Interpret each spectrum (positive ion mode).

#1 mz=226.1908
strong (>30%): 226.1914 [C12H24N3O+ precursor]
medium (5-30%): 209.1640 [C12H21N2O+ (NH3 lost)]
weak (<5%): 100.1116 [C6H14N+] 113.1068 [C6H13N2+] 114.0906 [C6H12NO+] 152.1425 169.0854 180.0643 180.1010 194.0800 208.0592 208.0956 208.1320 208.9809
-> Composition C12H24N3O+; not identified further. A better scan would help confirm this. RT 1.9 min.

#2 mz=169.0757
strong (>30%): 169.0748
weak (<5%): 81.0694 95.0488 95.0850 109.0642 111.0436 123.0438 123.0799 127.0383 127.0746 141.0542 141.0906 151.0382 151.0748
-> By mass alone: 95.0850 C7H11+, 81.0694 C6H9+. No formula scored well. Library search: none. RT 2.2 min.

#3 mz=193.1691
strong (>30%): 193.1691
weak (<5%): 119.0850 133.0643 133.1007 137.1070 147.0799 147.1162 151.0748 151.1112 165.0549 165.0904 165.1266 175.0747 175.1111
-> Mass differences fit C4H8 to 137.1070. By mass alone: 147.1162 C11H15+, 137.1070 C8H13N2+, 133.1007 C10H13+, 119.0850 C9H11+. No formula scored well. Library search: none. RT 4.5 min.

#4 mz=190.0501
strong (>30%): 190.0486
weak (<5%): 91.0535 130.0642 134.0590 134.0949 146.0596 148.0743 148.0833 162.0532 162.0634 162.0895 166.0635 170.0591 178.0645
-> Mass differences fit CO2 to 146.0596. By mass alone: 130.0642 C9H8N+, 91.0535 C7H7+. Commonly read as 130.0642 (indole methylene), 91.0535 (benzyl or tropylium), though other structures fit. No formula scored well. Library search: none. RT 4.9 min.

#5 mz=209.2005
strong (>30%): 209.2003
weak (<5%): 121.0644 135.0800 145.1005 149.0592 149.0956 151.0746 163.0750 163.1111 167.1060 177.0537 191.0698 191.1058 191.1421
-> No formula scored well. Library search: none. RT 5.0 min.

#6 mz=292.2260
strong (>30%): 292.2261 [C18H30NO2+ precursor]
weak (<5%): 101.0592 [C5H9O2+] 274.2155 [C18H28NO+ (H2O lost)]
-> Ion C18H30NO2+, likely [M+H]+ of C18H29NO2; structure open. A better scan would help confirm this. RT 5.6 min.

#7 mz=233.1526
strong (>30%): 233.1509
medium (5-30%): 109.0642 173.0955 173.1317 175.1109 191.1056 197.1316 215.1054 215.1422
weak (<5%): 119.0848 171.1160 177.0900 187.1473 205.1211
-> Mass differences fit H2O to 215.1422, 2 H2O to 197.1316, C3H6 to 191.1056, C2H4O2 to 173.1317. By mass alone: 173.1317 C13H17+, 171.1160 C13H15+, 119.0848 C9H11+, 109.0642 C7H9O+. No formula scored well. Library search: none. RT 6.0 min.

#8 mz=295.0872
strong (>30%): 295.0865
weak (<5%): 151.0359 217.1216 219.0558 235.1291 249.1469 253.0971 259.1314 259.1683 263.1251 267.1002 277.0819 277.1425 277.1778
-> No formula scored well. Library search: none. RT 6.3 min.

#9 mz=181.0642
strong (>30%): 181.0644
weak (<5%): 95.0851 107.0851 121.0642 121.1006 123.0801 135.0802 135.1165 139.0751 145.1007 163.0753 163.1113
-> By mass alone: 107.0851 C8H11+. No formula scored well. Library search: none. RT 6.8 min.

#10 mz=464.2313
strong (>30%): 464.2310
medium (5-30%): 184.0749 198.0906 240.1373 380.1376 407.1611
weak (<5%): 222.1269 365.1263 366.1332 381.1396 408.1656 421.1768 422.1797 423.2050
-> Tentative formulas, best first: C30H30N3O2+ 0.56. Top candidate: [M+H]+ of C30H29N3O2. Under C30H30N3O2+: fragment formulas: 423.2050 C28H27N2O2+, 380.1376 C24H18N3O2+, 365.1263 C24H17N2O2+, 240.1373 C16H18NO+, 222.1269 C16H16N+, 198.0906 C13H12NO+, 184.0749 C12H10NO+. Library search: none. RT 7.3 min.

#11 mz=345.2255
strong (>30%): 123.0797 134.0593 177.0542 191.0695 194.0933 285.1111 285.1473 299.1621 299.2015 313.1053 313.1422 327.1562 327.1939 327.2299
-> Ion formula probably C18H33O6+. Another ion of the same compound would help confirm this. RT 7.5 min.

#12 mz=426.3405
strong (>30%): 59.0497 [C3H7O+] 117.0904 [C6H13O2+]
medium (5-30%): 59.0467 101.0961 [C6H13O+] 112.9822 159.1378 [C9H19O2+] 175.1326 [C9H19O3+] 228.1733 [C16H22N+] 407.9964 412.0274 426.3413 [C21H48NO7+ precursor]
weak (<5%): 123.1158 [C9H15+] 233.1740 [C12H25O4+] 317.6751
-> Ion C21H48NO7+, likely [M+NH4]+ of C21H44O7; structure open. Class: Organooxygen compounds. A better scan would help confirm this. RT 8.5 min.
Ranked candidates for C21H44O7 [M+NH4]+: CC(O)COC(C)COC(C)COC(C)COC(C)COC(C)COC(C)C (in silico), p=0.09; CC(C)OC(C)COC(C)COC(C)COC(C)COC(C)COC(C)CO, p=0.04; other, p=0.87

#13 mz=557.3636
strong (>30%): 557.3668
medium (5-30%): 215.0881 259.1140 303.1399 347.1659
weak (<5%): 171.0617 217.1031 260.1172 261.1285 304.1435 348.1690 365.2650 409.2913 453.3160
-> No formula scored well. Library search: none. RT 8.8 min.

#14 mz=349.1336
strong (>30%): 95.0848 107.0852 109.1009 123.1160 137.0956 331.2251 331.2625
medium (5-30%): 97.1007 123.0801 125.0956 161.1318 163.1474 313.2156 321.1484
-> By mass alone: 137.0956 C9H13O+, 125.0956 C8H13O+, 123.1160 C9H15+, 123.0801 C8H11O+, 109.1009 C8H13+, 107.0852 C8H11+, 97.1007 C7H13+, 95.0848 C7H11+. No formula scored well. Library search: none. RT 9.2 min.

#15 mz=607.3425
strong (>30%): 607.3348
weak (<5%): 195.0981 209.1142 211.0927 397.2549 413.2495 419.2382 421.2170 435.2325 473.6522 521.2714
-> Tentative formulas, best first: C31H52NaO10+ 0.54. Top candidate: [M+Na]+ of C31H52O10. Under C31H52NaO10+: fragment formulas: 435.2325 C22H36NaO7+, 421.2170 C21H34NaO7+, 419.2382 C22H36NaO6+, 413.2495 C20H38NaO7+, 397.2549 C20H38NaO6+, 211.0927 C9H16NaO4+, 209.1142 C10H18NaO3+, 195.0981 C9H16NaO3+. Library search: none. RT 9.6 min.

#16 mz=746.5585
strong (>30%): 59.0495 [C3H7O+] 117.0904 [C6H13O2+] 227.1996 [C14H27O2+]
medium (5-30%): 59.0465 73.0643 [C4H9O+] 87.0799 [C5H11O+] 89.0591 [C4H9O2+] 101.0954 [C6H13O+] 103.0383 [C4H7O3+] 103.0746 [C5H11O2+] 115.0750 [C6H11O2+] 131.1060 [C7H15O2+] 133.0856 [C6H13O3+] 175.1324 [C9H19O3+]
-> Ion formula probably C37H80NO13+. The call may need more than this one scan. RT 9.7 min.
Ranked candidates for C37H76O13 [M+NH4]+: CCCCCCCCCCCCCOCCOCCOCCOCCOCCOCCOCCOCCOCCOCCOCCOCCO, p=0.20; other, p=0.80

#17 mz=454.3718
strong (>30%): 59.0487 [C3H7O+] 89.0592 [C4H9O2+] 101.0955 [C6H13O+] 117.0904 [C6H13O2+] 133.0854 [C6H13O3+]
medium (5-30%): 71.0851 [C5H11+] 83.0849 [C6H11+] 85.1005 [C6H13+] 103.0748 [C5H11O2+] 145.1217 [C8H17O2+] 158.1163 [C8H16NO2+] 159.1371 [C9H19O2+] 177.1112 [C8H17O4+] 283.1738 [C12H27O7+]
-> Ion C23H52NO7+, likely [M+NH4]+ of C23H48O7; structure open. RT 9.8 min.
Ranked candidates for C23H48O7 [M+NH4]+: CCCCCCCCCCCOCCOCCOCCOCCOCCOCCO, p=0.33; CCCCCCC(CCCC)OCCOCCOCCOCCOCCOCCO, p=0.06; CCCCCCOCCOCCOCCOCCOCCOCCOCCCCC, p=0.04; other, p=0.57

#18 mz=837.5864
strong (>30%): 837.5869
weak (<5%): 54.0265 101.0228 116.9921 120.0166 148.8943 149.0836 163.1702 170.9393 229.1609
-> Ion formula probably C42H86NaO14+. Another ion of the same compound would help confirm this. RT 10.5 min.

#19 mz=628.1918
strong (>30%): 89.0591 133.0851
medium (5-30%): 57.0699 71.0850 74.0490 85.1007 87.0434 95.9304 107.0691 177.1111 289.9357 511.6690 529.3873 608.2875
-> By mass alone: 133.0851 C6H13O3+, 89.0591 C4H9O2+, 87.0434 C4H7O2+, 85.1007 C6H13+, 71.0850 C5H11+, 57.0699 C4H9+. Commonly read as 133.0851 (polyethylene glycol unit), 89.0591 (polyethylene glycol unit), though other structures fit. Tentative formulas, best first: C36H31NNaO8+ 0.10. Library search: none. RT 11.0 min.

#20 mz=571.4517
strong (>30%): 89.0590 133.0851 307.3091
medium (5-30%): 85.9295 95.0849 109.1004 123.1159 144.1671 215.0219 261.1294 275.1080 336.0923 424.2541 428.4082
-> By mass alone: 133.0851 C6H13O3+, 123.1159 C9H15+, 109.1004 C8H13+, 95.0849 C7H11+, 89.0590 C4H9O2+. Commonly read as 133.0851 (polyethylene glycol unit), 89.0590 (polyethylene glycol unit), though other structures fit. No formula scored well. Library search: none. RT 11.2 min.

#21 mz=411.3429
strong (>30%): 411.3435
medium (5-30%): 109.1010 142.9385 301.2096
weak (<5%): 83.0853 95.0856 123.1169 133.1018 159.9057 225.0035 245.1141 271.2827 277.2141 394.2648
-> By mass alone: 109.1010 C8H13+, 95.0856 C7H11+, 83.0853 C6H11+. No formula scored well. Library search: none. RT 11.5 min.

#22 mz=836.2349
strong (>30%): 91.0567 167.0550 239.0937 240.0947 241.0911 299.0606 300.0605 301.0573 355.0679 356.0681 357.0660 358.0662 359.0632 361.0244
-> No formula scored well. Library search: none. RT 13.5 min.

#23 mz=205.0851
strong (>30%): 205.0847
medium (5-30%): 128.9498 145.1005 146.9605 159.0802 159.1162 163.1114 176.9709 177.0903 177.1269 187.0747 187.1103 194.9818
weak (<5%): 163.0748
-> Composition C12H13O3+; not identified further. RT 14.4 min.

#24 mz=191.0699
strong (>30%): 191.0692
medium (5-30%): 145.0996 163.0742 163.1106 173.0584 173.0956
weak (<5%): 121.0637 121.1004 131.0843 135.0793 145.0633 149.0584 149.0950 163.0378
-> Ion formula probably C11H11O3+. RT 15.2 min.

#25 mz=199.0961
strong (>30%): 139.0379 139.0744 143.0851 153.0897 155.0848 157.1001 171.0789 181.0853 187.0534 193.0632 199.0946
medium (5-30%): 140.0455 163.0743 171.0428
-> Ion formula probably C10H15O4+. Another ion of the same compound would help confirm this. RT 15.7 min.

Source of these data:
Source given for the study: environmental samples
Acquired on: LTQ Orbitrap Elite
Study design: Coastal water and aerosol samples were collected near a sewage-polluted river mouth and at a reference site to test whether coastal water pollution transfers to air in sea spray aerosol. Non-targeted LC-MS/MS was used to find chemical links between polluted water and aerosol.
Material: sea spray aerosol on filter
Project: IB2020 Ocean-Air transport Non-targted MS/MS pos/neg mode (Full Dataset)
